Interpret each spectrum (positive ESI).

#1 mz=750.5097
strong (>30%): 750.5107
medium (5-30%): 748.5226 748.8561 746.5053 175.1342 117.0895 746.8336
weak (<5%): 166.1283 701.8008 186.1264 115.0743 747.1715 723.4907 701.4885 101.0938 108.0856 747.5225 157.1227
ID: Low-mass fragments fit 157.1227 C9H17O2+. RT 581 s.

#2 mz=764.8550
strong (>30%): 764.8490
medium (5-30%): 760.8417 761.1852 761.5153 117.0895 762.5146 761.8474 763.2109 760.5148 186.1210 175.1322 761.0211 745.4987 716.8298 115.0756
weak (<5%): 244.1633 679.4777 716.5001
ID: Low-mass fragments fit 115.0756 C6H11O2+. RT 577 s.

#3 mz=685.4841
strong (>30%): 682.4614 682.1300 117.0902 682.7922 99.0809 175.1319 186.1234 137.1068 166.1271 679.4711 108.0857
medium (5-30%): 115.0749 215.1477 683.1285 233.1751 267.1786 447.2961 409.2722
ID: Low-mass fragments fit 137.1068 C8H13N2+, 99.0809 C6H11O+. RT 583 s.

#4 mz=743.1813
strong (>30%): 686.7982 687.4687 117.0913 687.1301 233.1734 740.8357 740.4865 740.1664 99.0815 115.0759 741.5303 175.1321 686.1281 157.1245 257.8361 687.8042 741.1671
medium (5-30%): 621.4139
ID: Low-mass fragments fit 117.0913 C6H13O2+, 115.0759 C6H11O2+. RT 584 s.

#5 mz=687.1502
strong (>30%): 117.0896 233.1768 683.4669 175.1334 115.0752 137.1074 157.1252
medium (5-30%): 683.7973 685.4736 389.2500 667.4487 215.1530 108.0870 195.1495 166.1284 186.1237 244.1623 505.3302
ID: Low-mass fragments fit 137.1074 C8H13N2+. RT 578 s.

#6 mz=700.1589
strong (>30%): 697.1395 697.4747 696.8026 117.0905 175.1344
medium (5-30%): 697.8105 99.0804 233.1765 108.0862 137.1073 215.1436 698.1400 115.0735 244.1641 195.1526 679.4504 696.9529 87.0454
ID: Low-mass fragments fit 137.1073 C8H13N2+, 99.0804 C6H11O+. RT 578 s.

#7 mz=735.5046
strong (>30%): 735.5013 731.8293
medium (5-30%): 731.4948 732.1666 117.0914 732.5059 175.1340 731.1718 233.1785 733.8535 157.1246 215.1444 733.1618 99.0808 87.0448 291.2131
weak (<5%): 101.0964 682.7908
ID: Best ion formula, uncertain: C42H71O10+. A better scan would help confirm this. RT 582 s.

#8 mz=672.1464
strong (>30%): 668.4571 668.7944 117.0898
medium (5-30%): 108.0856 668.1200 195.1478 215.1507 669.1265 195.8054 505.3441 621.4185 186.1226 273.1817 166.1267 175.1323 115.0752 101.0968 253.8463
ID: Low-mass fragments fit 101.0968 C6H13O+. RT 583 s.
